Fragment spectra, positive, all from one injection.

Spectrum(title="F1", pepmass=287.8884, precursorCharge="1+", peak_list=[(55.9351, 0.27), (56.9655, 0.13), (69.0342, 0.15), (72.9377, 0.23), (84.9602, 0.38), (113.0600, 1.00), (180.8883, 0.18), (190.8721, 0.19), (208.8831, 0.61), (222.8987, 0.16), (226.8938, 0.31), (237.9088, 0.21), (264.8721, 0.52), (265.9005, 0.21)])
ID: Likely inorganic or metal-containing ion. Estimated probability 0.80. It comes off at 77 s.

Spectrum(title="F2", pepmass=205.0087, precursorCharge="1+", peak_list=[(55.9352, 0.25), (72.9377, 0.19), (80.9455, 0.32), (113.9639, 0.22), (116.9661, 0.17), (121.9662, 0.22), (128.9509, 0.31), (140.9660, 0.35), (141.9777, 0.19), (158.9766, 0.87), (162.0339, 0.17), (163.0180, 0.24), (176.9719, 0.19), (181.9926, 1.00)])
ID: No confident match or formula. It comes off at 74 s.

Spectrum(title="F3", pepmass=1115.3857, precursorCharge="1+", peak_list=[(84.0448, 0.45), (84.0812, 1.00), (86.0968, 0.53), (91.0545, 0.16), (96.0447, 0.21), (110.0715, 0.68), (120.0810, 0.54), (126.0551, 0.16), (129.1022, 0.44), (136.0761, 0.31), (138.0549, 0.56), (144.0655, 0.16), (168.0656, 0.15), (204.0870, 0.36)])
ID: Low-mass fragments fit 168.0656 C8H10NO3+, 144.0655 C6H10NO3+, 138.0549 C7H8NO2+, 136.0761 C8H10NO+, 129.1022 C6H13N2O+, 126.0551 C6H8NO2+, 120.0810 C8H10N+, 110.0715 C5H8N3+, 96.0447 C5H6NO+, 91.0545 C7H7+, 86.0968 C5H12N+, 84.0812 C5H10N+, 84.0448 C4H6NO+. Often a marker: 136.0761 (tyrosine immonium), 120.0810 (phenylalanine immonium), 110.0715 (histidine immonium); isomers are possible. It comes off at 65 s.

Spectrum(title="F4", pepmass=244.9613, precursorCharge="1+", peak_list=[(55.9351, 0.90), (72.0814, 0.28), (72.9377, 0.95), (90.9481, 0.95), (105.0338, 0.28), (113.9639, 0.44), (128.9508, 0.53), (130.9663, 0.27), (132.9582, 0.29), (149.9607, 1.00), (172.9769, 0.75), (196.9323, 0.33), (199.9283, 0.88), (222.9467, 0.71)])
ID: Likely inorganic or metal-containing ion. Estimated probability 0.80. It comes off at 68 s.

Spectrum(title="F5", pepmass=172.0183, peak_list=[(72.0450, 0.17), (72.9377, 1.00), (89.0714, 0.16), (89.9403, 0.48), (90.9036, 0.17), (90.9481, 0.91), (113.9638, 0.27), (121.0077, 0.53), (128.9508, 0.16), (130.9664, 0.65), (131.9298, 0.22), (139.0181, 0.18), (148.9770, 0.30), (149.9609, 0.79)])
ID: Likely inorganic or metal-containing ion. Estimated probability 0.80. It comes off at 69 s.

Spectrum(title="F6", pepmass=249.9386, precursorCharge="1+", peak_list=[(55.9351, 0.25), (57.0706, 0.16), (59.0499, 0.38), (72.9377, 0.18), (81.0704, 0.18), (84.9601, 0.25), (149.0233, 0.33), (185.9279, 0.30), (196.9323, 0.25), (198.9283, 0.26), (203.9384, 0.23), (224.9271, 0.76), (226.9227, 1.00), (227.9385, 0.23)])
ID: Likely inorganic or metal-containing ion. Estimated probability 0.65. It comes off at 75 s.

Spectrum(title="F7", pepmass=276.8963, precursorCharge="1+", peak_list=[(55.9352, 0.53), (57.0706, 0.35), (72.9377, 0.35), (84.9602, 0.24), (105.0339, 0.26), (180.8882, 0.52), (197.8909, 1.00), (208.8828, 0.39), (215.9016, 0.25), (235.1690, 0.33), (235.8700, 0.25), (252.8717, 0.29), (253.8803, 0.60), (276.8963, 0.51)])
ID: Likely inorganic or metal-containing ion. Estimated probability 0.80. It comes off at 78 s.

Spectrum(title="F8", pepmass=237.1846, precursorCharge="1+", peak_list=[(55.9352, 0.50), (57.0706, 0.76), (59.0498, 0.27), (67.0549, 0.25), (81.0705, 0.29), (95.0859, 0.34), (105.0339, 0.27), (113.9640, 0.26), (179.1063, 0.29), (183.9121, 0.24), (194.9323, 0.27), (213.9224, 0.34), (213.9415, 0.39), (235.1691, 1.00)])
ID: Ion formula C15H25O2+; adduct and structure open. It comes off at 74 s.

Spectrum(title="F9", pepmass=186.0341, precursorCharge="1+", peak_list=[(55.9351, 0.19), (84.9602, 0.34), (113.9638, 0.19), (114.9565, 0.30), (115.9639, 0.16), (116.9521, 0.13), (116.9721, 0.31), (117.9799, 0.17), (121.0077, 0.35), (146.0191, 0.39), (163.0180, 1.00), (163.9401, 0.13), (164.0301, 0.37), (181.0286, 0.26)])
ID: Unknown. It comes off at 68 s.

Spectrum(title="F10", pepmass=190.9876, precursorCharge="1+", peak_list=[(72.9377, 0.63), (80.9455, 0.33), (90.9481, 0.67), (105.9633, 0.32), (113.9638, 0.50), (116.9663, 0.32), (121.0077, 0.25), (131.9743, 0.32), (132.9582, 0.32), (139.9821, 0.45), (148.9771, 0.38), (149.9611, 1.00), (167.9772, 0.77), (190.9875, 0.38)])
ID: Likely inorganic or metal-containing ion. Estimated probability 0.80. It comes off at 72 s.

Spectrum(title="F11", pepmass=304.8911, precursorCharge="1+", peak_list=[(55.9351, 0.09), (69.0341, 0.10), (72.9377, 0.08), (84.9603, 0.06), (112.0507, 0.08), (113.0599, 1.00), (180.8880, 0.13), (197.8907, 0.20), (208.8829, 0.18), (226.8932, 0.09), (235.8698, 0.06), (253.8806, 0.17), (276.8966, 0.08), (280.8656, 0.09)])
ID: Likely inorganic or metal-containing ion. Estimated probability 0.80. It comes off at 80 s.

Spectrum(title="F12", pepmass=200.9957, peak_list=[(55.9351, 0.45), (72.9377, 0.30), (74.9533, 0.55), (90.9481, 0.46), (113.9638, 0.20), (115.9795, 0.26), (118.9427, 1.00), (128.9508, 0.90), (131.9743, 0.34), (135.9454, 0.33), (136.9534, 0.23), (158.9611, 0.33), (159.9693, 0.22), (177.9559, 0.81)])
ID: Likely inorganic or metal-containing ion. Estimated probability 0.65. It comes off at 73 s.

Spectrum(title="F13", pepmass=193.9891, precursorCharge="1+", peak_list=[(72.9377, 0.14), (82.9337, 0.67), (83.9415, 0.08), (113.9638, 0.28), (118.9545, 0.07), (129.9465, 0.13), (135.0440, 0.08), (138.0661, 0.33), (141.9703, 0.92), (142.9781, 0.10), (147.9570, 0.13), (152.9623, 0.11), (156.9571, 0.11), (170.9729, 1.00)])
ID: Likely inorganic or metal-containing ion. Estimated probability 0.80. It comes off at 70 s.

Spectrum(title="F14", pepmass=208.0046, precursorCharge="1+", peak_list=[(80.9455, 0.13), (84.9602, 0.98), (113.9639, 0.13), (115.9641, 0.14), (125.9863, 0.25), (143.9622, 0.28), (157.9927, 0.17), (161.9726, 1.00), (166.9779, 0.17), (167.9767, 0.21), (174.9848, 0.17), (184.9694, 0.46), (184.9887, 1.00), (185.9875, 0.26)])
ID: Reads as iron adduct ion (FeC8H10NO2+). Estimated probability 0.87. It comes off at 65 s.

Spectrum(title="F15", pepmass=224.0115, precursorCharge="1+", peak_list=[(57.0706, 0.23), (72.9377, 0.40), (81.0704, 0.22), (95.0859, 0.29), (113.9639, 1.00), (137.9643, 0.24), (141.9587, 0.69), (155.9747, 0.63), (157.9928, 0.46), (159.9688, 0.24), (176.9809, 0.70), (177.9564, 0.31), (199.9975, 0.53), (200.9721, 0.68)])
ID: Likely inorganic or metal-containing ion. Estimated probability 0.80. It comes off at 66 s.

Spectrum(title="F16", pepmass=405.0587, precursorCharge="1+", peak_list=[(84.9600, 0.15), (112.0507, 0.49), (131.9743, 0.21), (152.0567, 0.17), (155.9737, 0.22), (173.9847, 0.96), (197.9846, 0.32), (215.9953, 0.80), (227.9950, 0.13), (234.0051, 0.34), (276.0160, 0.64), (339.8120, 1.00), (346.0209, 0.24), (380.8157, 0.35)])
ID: Neutral losses: C5H7NO3 to 276.0160. Low-mass fragments fit 112.0507 C4H6N3O+. It comes off at 75 s.

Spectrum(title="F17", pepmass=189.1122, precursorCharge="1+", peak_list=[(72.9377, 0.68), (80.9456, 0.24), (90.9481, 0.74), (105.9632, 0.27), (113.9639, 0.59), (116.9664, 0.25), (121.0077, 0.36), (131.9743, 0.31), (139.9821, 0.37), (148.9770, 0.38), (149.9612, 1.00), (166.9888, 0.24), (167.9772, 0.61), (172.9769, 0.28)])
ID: Ion formula probably C9H17O4+. The call may need more than this one scan. Much of the strong signal is not assigned to this ion. It comes off at 75 s.

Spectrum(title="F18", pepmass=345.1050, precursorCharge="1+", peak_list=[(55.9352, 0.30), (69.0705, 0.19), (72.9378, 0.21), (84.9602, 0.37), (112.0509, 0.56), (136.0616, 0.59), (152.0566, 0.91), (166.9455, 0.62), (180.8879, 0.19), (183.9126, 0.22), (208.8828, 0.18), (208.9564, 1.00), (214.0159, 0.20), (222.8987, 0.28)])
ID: Low-mass fragments fit 136.0616 C5H6N5+, 112.0509 C4H6N3O+, 69.0705 C5H9+. Often a marker: 136.0616 (protonated adenine); isomers are possible. It comes off at 78 s.

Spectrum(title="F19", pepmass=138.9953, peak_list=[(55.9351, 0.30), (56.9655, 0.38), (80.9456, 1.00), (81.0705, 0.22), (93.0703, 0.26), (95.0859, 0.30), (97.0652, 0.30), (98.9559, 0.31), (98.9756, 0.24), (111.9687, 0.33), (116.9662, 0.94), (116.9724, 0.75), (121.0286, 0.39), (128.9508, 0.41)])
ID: Unknown. It comes off at 71 s.

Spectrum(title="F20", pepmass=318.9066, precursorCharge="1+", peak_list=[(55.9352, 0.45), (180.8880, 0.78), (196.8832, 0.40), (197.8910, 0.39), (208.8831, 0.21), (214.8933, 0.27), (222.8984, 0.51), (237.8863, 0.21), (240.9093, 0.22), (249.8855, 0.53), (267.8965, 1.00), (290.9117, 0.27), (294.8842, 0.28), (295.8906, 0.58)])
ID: Likely inorganic or metal-containing ion. Estimated probability 0.80. It comes off at 71 s.

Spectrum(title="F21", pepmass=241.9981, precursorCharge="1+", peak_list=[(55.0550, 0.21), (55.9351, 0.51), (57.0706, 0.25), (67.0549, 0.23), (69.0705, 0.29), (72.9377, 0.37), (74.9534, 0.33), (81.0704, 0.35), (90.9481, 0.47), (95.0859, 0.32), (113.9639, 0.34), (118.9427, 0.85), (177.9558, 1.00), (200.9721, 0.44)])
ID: Likely inorganic or metal-containing ion. Estimated probability 0.65. It comes off at 72 s.

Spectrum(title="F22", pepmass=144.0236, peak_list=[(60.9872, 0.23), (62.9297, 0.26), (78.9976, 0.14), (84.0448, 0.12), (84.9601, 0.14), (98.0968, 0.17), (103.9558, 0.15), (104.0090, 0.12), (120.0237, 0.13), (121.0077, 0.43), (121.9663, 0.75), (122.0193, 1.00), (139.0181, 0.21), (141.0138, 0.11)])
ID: Low-mass fragments fit 84.0448 C4H6NO+. It comes off at 73 s.

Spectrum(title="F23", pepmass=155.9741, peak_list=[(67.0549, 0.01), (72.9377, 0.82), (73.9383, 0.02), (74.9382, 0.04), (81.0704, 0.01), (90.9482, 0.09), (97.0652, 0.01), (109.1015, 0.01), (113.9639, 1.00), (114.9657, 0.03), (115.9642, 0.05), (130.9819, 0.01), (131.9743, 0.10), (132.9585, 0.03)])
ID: Likely inorganic or metal-containing ion. Estimated probability 0.80. It comes off at 73 s.

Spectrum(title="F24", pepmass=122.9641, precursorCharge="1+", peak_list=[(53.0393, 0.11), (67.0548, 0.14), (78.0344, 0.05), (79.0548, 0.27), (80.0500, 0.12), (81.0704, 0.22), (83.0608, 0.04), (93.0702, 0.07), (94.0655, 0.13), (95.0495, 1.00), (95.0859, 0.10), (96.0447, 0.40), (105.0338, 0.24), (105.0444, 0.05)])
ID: Not annotated. It comes off at 69 s.

Spectrum(title="F25", pepmass=265.1792, precursorCharge="1+", peak_list=[(55.0549, 0.39, "C4H7+"), (57.0706, 0.70, "C4H9+"), (67.0549, 0.38, "C5H7+"), (69.0705, 0.49, "C5H9+"), (72.9377, 0.29), (81.0704, 0.50, "C6H9+"), (84.9601, 0.34), (93.0703, 0.32, "C7H9+"), (95.0860, 0.56, "C7H11+"), (109.1013, 0.33, "C8H13+"), (113.9638, 0.30), (208.8827, 0.27), (240.9373, 0.45), (265.1789, 1.00, "C16H25O3+ (precursor)")])
ID: Ion formula probably C16H25O3+. Estimated probability 0.90. It comes off at 79 s.

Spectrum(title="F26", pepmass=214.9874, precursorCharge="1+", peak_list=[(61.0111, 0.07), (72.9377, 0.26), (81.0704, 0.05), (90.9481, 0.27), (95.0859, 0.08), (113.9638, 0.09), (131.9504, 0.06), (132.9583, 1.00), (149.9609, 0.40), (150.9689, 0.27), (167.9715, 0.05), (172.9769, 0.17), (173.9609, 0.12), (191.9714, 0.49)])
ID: Reads as iron adduct ion (FeC6H9NO4+). Estimated probability 0.84. It comes off at 87 s.

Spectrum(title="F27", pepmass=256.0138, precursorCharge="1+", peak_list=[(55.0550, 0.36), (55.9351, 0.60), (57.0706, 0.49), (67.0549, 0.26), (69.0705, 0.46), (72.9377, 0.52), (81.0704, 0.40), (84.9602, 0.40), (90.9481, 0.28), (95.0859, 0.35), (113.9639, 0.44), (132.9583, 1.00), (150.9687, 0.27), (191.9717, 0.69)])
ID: Unassigned. It comes off at 73 s.

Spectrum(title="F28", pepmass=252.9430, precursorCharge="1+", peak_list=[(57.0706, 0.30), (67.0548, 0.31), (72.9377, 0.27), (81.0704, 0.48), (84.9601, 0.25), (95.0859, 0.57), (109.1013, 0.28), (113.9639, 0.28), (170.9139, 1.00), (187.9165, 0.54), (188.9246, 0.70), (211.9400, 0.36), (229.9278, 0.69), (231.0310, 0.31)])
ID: Reads as iron adduct ion (FeC5H8NO5Cl+). Estimated probability 0.75. It comes off at 69 s.

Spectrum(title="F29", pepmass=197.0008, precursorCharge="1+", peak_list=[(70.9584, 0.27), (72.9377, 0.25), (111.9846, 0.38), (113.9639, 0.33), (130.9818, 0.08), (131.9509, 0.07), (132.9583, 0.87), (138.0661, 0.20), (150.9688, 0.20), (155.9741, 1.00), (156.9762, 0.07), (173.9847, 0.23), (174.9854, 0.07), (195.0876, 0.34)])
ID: Likely inorganic or metal-containing ion. Estimated probability 0.80. It comes off at 72 s.

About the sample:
Instrument: Q Exactive
This injection: run type: blank; method: C8 column, positive mode, Q Exactive
Title: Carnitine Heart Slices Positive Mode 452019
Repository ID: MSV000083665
